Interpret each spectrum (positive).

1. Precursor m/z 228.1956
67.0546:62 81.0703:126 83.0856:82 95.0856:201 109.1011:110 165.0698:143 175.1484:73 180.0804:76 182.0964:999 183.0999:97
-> Composition C13H26NO2+; not identified further. Observed at 4.7 min.

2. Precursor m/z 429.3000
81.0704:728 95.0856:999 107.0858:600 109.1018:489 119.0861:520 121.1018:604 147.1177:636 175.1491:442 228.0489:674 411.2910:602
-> Precursor loses H2O to 411.2910. By mass alone: 121.1018 C9H13+, 119.0861 C9H11+, 109.1018 C8H13+, 107.0858 C8H11+, 95.0856 C7H11+, 81.0704 C6H9+. Observed at 4.7 min.

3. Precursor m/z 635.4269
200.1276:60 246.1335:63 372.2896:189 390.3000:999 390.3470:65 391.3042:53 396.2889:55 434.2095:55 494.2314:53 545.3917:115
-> Formula candidates: C35H59N2O8+ (80% of fragment height). Observed at 4.8 min.

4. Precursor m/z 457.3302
81.0701:90[C6H9+] 95.0855:130[C7H11+] 107.0857:111[C8H11+] 109.1014:86[C8H13+] 121.1010:133[C9H13+] 135.1168:45[C10H15+] 149.0962:999[C10H13O+] 149.1330:75[C11H17+] 173.1328:82[C13H17+] 457.3279:104[precursor]
-> Composition C29H45O4+; not identified further. A better scan would help confirm this. Observed at 4.8 min.

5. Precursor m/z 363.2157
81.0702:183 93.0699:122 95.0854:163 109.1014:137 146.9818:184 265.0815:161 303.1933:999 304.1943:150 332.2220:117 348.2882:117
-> Tentative composition C21H31O5+. A better scan would help confirm this. Observed at 4.7 min.

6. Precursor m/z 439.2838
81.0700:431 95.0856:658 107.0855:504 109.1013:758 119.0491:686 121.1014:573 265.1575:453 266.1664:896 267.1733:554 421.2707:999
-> By mass alone: 121.1014 C9H13+, 109.1013 C8H13+, 107.0855 C8H11+, 95.0856 C7H11+, 81.0700 C6H9+. Observed at 4.7 min.

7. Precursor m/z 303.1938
67.0549:111[C5H7+] 81.0703:228[C6H9+] 95.0858:138[C7H11+] 105.0704:118[C8H9+] 107.0861:121[C8H11+] 109.1014:118[C8H13+] 133.1015:113[C10H13+] 161.1330:115[C12H17+] 285.1855:120[C19H25O2+ loss of H2O] 303.1947:999[precursor]
-> Tentative composition C19H27O3+. A better scan would help confirm this. Observed at 4.7 min.

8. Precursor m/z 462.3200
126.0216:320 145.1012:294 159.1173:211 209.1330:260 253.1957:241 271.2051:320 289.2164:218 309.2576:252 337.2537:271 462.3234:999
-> By mass alone: 159.1173 C12H15+, 145.1012 C11H13+. Observed at 4.9 min.

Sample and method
Organism or sample type: Mus musculus
Instrument: Q Exactive
Strain: C57BL/6N
Latitude and longitude as deposited: 42.06 N, 87.67 W
Time: necropsy
Sleep: sleep deprivation
Method: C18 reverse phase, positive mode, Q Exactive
Treatment: MV
Material: stool
Extract: methanol-water (1:1)
Data set: ONR Primary - Stool
